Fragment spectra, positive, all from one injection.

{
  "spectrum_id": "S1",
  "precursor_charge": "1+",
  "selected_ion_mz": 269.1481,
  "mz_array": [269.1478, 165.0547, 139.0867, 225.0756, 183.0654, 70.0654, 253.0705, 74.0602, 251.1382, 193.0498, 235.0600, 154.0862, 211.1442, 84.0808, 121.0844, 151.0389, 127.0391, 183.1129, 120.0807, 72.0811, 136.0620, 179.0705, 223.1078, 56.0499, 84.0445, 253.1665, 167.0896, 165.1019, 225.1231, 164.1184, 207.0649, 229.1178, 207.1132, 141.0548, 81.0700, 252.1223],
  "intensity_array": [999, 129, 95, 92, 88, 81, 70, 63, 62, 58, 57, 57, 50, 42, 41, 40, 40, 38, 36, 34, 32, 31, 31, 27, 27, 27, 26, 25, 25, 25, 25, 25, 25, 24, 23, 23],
  "ion": ["C11H22N2NaO4+ precursor", "", "C7H11N2O+", "", "", "C4H8N+", "", "C3H8NO+", "", "", "", "C8H12NO2+", "C11H19N2O2+ (loss of H3NaO2)", "C5H10N+", "", "", "C6H7O3+", "C9H15N2O2+ (loss of C2H7NaO2)", "C8H10N+", "C4H10N+", "", "", "", "C3H6N+", "C4H6NO+", "", "", "C9H13N2O+", "", "", "", "", "", "C7H9O3+", "C6H9+", ""]
}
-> C11H22N2NaO4+; most likely C11H22N2O4 as [M+Na]+. No structure assigned. Another ion of the same compound would help confirm this. Retention 57 s.

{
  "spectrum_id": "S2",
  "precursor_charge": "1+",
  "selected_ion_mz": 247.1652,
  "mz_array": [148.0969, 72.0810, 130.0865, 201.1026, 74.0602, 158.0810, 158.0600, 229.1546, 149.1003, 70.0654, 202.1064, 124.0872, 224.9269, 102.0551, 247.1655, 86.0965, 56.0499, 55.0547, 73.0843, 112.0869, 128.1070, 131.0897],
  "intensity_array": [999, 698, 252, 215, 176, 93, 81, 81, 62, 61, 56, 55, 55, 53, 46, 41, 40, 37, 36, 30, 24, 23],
  "ion": ["C6H14NO3+ (loss of C5H9NO)", "C4H10N+", "C6H12NO2+", "", "C3H8NO+", "C7H12NO3+ (loss of C4H11NO)", "", "C11H21N2O3+ (loss of H2O)", "", "C4H8N+", "", "", "", "C4H8NO2+", "C11H23N2O4+ precursor", "C5H12N+", "", "", "", "", "", ""]
}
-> Tentatively CCOC(=O)C(NC(=O)C(N)C(C)C)C(C)O or a related isomer (C11H22N2O4, [M+H]+). Class: Carboxylic acids and derivatives. Retention 58 s.
Chance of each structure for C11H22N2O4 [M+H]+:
53% CCOC(=O)C(NC(=O)C(N)C(C)C)C(C)O
47% not listed

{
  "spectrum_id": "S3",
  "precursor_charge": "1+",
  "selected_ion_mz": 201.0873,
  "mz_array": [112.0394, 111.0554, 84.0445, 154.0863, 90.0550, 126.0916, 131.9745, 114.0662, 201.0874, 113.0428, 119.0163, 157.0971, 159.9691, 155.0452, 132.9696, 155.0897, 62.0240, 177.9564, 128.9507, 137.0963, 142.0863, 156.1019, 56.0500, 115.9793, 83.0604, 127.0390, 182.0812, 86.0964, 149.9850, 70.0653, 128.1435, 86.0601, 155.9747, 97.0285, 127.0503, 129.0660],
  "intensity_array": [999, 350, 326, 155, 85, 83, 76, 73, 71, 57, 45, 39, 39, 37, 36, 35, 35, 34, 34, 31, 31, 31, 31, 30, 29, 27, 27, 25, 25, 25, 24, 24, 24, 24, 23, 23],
  "ion": ["C5H6NO2+ (loss of C3H7NO2)", "C5H7N2O+ (loss of C3H6O3)", "C4H6NO+", "", "C3H8NO2+", "C7H12NO+ (loss of CHNO3)", "", "", "C8H13N2O4+ precursor", "", "", "", "", "", "", "", "", "", "", "", "", "", "", "", "", "", "", "", "", "", "", "", "", "", "", ""]
}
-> Tentative composition C8H13N2O4+. The call may need more than this one scan. Retention 60 s.

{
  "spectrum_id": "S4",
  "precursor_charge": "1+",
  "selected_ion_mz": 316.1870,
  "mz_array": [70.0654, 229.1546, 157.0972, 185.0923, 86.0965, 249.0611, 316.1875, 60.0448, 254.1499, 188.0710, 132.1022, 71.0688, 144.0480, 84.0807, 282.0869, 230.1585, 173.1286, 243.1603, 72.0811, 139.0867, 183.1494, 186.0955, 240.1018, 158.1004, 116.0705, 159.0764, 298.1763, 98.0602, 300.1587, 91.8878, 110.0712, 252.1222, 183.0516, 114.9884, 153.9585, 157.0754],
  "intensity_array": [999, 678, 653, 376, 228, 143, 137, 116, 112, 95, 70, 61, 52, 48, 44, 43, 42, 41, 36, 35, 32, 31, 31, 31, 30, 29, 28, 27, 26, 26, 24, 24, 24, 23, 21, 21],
  "ion": ["C4H8N+", "C11H21N2O3+ (loss of C3H5NO2)", "C7H13N2O2+", "C8H13N2O3+", "C5H12N+", "", "C14H26N3O5+ precursor", "C2H6NO+", "C12H20N3O3+ (loss of C2H6O2)", "C11H10NO2+", "C6H14NO2+", "", "", "C5H10N+", "", "", "C8H17N2O2+", "", "", "", "", "", "", "", "", "", "", "", "", "", "", "", "", "", "", ""]
}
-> Tentatively Ser-Pro-Ile, CCC(C)C(NC(=O)C1CCCN1C(=O)C(N)CO)C(=O)O or a related isomer (C14H25N3O5, [M+H]+). Retention 61 s.
Chance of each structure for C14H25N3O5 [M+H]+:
54% Ser-Pro-Ile, CCC(C)C(NC(=O)C1CCCN1C(=O)C(N)CO)C(=O)O
10% Ser-Pro-Leu, CC(C)CC(NC(=O)C1CCCN1C(=O)C(N)CO)C(=O)O
36% not listed

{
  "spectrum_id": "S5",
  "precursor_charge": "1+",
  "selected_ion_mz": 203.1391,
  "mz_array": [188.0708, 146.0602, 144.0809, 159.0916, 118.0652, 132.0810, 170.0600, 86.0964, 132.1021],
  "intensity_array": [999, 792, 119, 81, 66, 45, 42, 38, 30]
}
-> Tentative composition C9H19N2O3+. Some main peaks are unassigned, so the spectrum may be mixed. Retention 65 s.

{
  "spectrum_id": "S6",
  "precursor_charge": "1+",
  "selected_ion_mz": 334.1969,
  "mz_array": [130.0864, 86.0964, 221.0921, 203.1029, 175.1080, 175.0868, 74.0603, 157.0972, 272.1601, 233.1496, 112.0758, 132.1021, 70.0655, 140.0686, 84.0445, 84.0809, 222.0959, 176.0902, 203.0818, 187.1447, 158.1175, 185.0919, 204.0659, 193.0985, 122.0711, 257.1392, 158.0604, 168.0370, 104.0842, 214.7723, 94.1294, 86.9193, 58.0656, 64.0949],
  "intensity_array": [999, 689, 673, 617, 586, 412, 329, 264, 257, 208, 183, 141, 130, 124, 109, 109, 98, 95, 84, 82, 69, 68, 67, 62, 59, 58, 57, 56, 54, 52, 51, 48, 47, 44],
  "ion": ["C6H12NO2+", "C5H12N+", "C11H13N2O3+", "C8H15N2O4+", "C7H15N2O3+", "C10H11N2O+", "C3H8NO+", "C7H13N2O2+", "C12H22N3O4+ (loss of C2H6O2)", "C10H21N2O4+", "C6H10NO+", "C6H14NO2+", "C4H8N+", "", "C4H6NO+", "C5H10N+", "", "", "C11H11N2O2+", "C9H19N2O2+", "C8H16NO2+", "C8H13N2O3+", "", "", "C6H8N3+", "C13H21O5+ (loss of CH7N3O)", "C10H8NO+", "", "", "", "", "", "C3H8N+", ""]
}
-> Tentatively Thr-Thr-Leu, CC(C)CC(NC(=O)C(NC(=O)C(N)C(C)O)C(C)O)C(=O)O or a related isomer (C14H27N3O6, [M+H]+). Retention 66 s.
Chance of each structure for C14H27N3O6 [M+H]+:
18% Thr-Thr-Leu, CC(C)CC(NC(=O)C(NC(=O)C(N)C(C)O)C(C)O)C(=O)O
7% Thr-Thr-Ile, CCC(C)C(NC(=O)C(NC(=O)C(N)C(C)O)C(C)O)C(=O)O
75% not listed

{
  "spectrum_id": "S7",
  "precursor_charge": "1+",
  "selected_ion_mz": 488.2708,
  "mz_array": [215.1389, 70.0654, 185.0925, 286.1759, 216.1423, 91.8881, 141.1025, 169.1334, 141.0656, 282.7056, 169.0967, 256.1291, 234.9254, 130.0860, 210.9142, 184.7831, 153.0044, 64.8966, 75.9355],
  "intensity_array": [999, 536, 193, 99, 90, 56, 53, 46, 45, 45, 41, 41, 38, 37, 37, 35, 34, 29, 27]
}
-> Ranked ion formulas (unconfirmed): C21H38N5O8+, score 0.19. By mass alone: 141.1025 C7H13N2O+, 70.0654 C4H8N+. Commonly read as 70.0654 (proline immonium), though other structures fit. Retention 67 s.

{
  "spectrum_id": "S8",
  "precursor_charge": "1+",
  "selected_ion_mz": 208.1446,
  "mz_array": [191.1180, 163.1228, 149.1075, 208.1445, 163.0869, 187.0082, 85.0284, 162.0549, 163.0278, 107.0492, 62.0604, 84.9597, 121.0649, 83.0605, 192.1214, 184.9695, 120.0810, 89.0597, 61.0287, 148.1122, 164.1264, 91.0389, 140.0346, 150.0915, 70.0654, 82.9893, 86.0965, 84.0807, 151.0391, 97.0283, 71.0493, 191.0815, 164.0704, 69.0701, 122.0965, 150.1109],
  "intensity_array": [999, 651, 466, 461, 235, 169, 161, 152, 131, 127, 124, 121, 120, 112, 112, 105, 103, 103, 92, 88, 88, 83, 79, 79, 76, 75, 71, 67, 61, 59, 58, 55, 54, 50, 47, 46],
  "ion": ["C11H15N2O+ (loss of NH3)", "C10H15N2+ (loss of CH3NO)", "C9H13N2+ (loss of C2H5NO)", "C11H18N3O+ precursor", "C9H11N2O+ (loss of C2H7N)", "", "", "", "", "C7H7O+", "C2H8NO+", "", "C8H9O+ (loss of C3H9N3)", "C4H7N2+", "", "", "C8H10N+ (loss of C3H8N2O)", "", "", "C10H14N+ (loss of CH4N2O)", "", "", "", "C9H12NO+ (loss of C2H6N2)", "C4H8N+", "", "C5H12N+", "C5H10N+", "", "", "C4H7O+", "", "", "C5H9+", "C8H12N+ (loss of C3H6N2O)", ""]
}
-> Tentative composition C11H18N3O+. Retention 70 s.

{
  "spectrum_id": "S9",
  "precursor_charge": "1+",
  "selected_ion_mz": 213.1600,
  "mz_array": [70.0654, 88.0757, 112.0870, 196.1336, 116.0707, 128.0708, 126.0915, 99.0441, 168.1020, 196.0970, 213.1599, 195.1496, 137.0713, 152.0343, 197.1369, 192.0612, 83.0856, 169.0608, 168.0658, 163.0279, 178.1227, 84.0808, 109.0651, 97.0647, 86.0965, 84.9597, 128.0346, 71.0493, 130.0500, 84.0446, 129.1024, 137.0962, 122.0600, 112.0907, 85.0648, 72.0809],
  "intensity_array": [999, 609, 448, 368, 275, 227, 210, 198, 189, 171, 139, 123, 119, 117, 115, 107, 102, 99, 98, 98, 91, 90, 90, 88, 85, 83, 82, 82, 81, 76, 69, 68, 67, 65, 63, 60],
  "ion": ["C4H8N+", "C4H10NO+", "", "C11H18NO2+ (loss of NH3)", "C5H10NO2+ (loss of C6H11N)", "C6H10NO2+ (loss of C5H11N)", "C7H12NO+ (loss of C4H9NO)", "C5H7O2+", "C9H14NO2+ (loss of C2H7N)", "", "C11H21N2O2+ precursor", "C11H19N2O+ (loss of H2O)", "", "", "", "", "C6H11+", "", "", "", "C11H16NO+ (loss of H2O + NH3)", "C5H10N+", "C7H9O+", "C6H9O+", "C5H12N+", "", "", "C4H7O+", "", "C4H6NO+", "C6H13N2O+ (loss of C5H8O)", "C9H13O+ (loss of C2H8N2O)", "", "", "C5H9O+", "C4H10N+"]
}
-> Tentative composition C11H21N2O2+. Retention 74 s.

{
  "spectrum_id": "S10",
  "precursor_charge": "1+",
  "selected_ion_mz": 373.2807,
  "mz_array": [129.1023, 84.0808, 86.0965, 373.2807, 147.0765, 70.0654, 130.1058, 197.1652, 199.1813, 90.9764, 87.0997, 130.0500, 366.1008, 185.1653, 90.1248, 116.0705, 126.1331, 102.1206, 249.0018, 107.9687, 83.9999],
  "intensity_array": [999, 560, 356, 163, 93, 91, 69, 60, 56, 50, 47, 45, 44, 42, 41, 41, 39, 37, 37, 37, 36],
  "ion": ["C6H13N2O+", "C5H10N+", "C5H12N+", "C18H37N4O4+ precursor", "C5H11N2O3+", "C4H8N+", "", "C11H21N2O+", "C11H23N2O+", "", "", "C5H8NO3+", "", "C10H21N2O+", "", "C5H10NO2+", "", "", "", "", ""]
}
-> Tentatively Lys-Ile-Leu, CCC(C)C(NC(=O)C(N)CCCCN)C(=O)NC(CC(C)C)C(=O)O or a related isomer (C18H36N4O4, [M+H]+). Retention 74 s.

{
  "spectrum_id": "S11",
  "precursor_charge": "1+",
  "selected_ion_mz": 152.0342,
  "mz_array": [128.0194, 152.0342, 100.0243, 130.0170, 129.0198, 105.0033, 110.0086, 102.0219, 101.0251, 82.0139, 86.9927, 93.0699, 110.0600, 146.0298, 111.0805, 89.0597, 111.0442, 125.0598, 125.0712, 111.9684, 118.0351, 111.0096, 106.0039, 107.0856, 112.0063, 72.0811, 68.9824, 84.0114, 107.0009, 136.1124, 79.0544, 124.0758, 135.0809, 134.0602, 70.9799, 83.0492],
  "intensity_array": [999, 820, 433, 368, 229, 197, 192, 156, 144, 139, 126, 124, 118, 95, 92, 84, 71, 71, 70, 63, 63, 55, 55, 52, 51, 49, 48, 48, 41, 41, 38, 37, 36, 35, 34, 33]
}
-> By mass alone: 89.0597 C4H9O2+. Retention 76 s.

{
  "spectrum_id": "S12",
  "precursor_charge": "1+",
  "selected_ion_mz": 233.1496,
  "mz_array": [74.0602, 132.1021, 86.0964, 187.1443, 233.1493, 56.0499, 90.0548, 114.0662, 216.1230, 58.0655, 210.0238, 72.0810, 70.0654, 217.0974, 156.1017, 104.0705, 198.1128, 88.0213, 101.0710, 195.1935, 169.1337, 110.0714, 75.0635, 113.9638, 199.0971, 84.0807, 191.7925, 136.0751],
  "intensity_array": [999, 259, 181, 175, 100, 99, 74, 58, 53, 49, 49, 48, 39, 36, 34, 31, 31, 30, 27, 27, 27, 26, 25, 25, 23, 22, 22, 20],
  "ion": ["C3H8NO+", "C6H14NO2+", "C5H12N+", "C9H19N2O2+ (loss of CH2O2)", "C10H21N2O4+ precursor", "C3H6N+", "C3H8NO2+", "", "C10H18NO4+ (loss of NH3)", "C3H8N+", "", "C4H10N+", "", "", "", "", "", "", "", "", "", "", "", "", "", "", "", ""]
}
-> C10H21N2O4+; most likely C10H20N2O4 as [M+H]+. No structure assigned. Class: Carboxylic acids and derivatives. Retention 80 s.
Chance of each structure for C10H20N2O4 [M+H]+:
30% Threonylleucine, CC(C)CC(NC(=O)C(N)C(C)O)C(=O)O
10% Thr-Ile, CCC(C)C(NC(=O)C(N)C(C)O)C(=O)O
60% not listed

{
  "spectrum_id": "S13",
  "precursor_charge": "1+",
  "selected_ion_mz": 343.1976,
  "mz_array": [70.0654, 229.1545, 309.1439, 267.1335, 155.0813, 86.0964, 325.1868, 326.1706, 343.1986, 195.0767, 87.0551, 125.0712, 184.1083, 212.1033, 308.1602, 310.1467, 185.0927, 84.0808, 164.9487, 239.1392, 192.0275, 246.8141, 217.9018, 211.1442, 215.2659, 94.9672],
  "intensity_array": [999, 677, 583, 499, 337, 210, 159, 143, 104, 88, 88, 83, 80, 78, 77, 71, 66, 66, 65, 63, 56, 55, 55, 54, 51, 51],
  "ion": ["C4H8N+", "C11H21N2O3+", "", "C13H19N2O4+ (loss of C2H8N2O)", "C7H11N2O2+", "C5H12N+", "C15H25N4O4+ (loss of H2O)", "C15H24N3O5+ (loss of NH3)", "C15H27N4O5+ precursor", "C9H11N2O3+", "C3H7N2O+", "C6H9N2O+", "C8H14N3O2+", "C9H14N3O3+", "C15H22N3O4+ (loss of H2O + NH3)", "", "C8H13N2O3+", "C5H10N+", "", "C12H19N2O3+", "", "", "", "C11H19N2O2+", "", ""]
}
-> Tentatively Asn-Pro-Ile, CCC(C)C(NC(=O)C1CCCN1C(=O)C(N)CC(N)=O)C(=O)O or a related isomer (C15H26N4O5, [M+H]+). Retention 80 s.
Chance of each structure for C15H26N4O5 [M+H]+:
14% Asn-Pro-Ile, CCC(C)C(NC(=O)C1CCCN1C(=O)C(N)CC(N)=O)C(=O)O
8% Asn-Pro-Leu, CC(C)CC(NC(=O)C1CCCN1C(=O)C(N)CC(N)=O)C(=O)O
78% not listed

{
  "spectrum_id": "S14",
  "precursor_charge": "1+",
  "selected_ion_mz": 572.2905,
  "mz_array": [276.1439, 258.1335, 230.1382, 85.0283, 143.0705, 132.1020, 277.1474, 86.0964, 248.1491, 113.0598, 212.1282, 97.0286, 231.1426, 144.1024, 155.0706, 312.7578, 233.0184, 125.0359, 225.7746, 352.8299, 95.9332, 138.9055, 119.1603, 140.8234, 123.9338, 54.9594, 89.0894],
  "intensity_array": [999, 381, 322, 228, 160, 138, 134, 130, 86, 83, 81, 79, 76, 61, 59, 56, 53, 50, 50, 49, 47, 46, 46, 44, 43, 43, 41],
  "ion": ["C12H22NO6+", "C12H20NO5+", "C11H20NO4+", "C4H5O2+", "C7H11O3+", "C6H14NO2+", "", "C5H12N+", "C11H22NO5+", "C6H9O2+", "C11H18NO3+", "C5H5O2+", "", "C7H14NO2+", "C8H11O3+", "", "", "", "", "", "", "", "", "", "", "", ""]
}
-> C24H46NO14+; most likely C24H45NO14 as [M+H]+. No structure assigned. Retention 82 s.

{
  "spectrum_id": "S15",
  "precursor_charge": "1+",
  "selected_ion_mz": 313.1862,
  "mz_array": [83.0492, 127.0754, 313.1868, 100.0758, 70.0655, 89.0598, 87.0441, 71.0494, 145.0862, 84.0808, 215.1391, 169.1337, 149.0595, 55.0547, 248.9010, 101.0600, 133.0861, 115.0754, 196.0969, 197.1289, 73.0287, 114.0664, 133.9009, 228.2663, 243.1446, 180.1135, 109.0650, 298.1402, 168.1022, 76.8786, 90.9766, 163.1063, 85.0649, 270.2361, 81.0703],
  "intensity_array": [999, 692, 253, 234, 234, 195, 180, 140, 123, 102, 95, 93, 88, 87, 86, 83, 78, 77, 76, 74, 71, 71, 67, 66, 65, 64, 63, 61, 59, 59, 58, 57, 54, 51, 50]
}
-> Ranked ion formulas (unconfirmed): C14H25N4O4+, score 0.13. By mass alone: 169.1337 C9H17N2O+, 168.1022 C9H14NO2+, 133.0861 C6H13O3+, 114.0664 C4H8N3O+, 109.0650 C7H9O+, 101.0600 C5H9O2+, 100.0758 C5H10NO+, 89.0598 C4H9O2+, 87.0441 C4H7O2+, 85.0649 C5H9O+, 84.0808 C5H10N+, 83.0492 C5H7O+, 81.0703 C6H9+, 73.0287 C3H5O2+, 71.0494 C4H7O+, 70.0655 C4H8N+, 55.0547 C4H7+. Commonly read as 89.0598 (polyethylene glycol unit), 70.0655 (proline immonium), though other structures fit. Retention 84 s.

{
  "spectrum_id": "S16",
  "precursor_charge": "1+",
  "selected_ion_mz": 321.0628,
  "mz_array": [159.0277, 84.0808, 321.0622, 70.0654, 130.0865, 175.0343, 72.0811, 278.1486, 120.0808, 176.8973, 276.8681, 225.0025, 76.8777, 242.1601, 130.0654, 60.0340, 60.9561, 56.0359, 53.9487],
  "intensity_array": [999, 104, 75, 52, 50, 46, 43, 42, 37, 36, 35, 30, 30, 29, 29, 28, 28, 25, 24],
  "ion": ["C5H4N4NaO+", "C5H10N+", "C11H14N4NaO4S+ precursor", "C4H8N+", "C6H12NO2+", "", "C4H10N+", "", "", "", "", "", "", "", "", "", "", "", ""]
}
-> Tentatively 5'-Methylthioinosine, CSCC1OC(n2cnc3c(=O)[nH]cnc32)C(O)C1O (C11H14N4O4S, [M+Na]+). Retention 87 s.
Chance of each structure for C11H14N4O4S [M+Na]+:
53% 5'-Methylthioinosine, CSCC1OC(n2cnc3c(=O)[nH]cnc32)C(O)C1O
5% CC1(n2cnc3c(=O)[nH]cnc32)OC(CO)C(O)C1S
4% CSC1OC(Cn2cnc3c(=O)[nH]cnc32)C(O)C1O
38% not listed

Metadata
Source: Homo sapiens
MS platform: Q Exactive
Study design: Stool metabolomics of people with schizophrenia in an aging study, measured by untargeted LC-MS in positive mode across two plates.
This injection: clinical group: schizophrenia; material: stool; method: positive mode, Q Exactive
Title: Schizophrenia and aging study
MassIVE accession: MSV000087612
